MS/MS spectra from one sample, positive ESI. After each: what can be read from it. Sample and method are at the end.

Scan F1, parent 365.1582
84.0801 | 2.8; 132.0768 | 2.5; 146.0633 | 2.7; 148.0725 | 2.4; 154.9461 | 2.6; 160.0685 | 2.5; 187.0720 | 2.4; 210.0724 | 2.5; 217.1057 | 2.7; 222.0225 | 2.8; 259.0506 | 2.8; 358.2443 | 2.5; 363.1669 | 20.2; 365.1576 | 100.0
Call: Not annotated. tR 34 s.

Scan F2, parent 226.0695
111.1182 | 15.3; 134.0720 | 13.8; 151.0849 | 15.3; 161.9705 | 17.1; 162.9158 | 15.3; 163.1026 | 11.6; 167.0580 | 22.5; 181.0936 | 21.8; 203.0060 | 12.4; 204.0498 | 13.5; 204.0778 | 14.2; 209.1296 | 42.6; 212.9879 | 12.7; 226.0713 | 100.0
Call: Not annotated. tR 36 s.

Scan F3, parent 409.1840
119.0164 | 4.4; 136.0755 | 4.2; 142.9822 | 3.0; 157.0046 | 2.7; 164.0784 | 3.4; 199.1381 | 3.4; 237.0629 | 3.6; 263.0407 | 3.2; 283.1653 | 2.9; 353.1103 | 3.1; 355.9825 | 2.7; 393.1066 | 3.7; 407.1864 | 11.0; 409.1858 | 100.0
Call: Small ions: 136.0755 C8H10NO+. Commonly read as 136.0755 (tyrosine immonium), though other structures fit. tR 36 s.

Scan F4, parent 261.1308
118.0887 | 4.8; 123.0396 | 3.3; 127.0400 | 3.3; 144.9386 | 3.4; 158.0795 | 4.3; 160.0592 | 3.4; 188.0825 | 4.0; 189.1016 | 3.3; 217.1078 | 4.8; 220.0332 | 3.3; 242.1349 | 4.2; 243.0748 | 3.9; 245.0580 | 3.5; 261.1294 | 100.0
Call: No confident match or formula. tR 40 s.

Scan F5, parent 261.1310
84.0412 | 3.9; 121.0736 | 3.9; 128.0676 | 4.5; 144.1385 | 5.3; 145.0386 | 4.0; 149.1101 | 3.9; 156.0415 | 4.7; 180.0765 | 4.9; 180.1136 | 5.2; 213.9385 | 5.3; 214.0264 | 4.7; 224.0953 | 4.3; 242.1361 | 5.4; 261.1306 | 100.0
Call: Ion formula C10H22NaO6+; adduct and structure open. Another ion of the same compound would help confirm this. tR 43 s.

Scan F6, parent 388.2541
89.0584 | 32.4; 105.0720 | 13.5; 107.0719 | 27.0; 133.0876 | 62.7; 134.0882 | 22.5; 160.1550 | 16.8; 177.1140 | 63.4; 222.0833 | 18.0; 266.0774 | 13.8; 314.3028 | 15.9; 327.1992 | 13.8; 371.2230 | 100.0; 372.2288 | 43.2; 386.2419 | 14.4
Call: Tentative composition C16H38NO9+. tR 44 s.

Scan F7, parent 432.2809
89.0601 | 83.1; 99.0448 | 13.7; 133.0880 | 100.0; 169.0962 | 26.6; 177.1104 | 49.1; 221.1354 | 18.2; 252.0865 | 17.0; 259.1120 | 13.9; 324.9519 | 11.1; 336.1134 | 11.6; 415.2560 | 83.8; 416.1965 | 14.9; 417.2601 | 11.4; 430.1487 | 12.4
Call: Tentative composition C18H42NO10+. tR 44 s.

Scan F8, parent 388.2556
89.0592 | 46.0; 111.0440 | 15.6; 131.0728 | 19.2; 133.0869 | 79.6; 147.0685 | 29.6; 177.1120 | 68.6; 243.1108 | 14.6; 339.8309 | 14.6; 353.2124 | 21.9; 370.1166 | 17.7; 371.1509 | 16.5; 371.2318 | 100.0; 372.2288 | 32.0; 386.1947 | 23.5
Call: Tentative composition C16H38NO9+. A better scan would help confirm this. tR 45 s.

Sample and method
Organism: Homo sapiens
Acquired on: maXis
Study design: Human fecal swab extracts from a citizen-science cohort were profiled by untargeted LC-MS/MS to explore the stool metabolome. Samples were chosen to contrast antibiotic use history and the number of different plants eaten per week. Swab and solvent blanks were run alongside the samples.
Material: feces (swab extract)
Extract: 90% ethanol
Dataset: AMG 500 09202016
MassIVE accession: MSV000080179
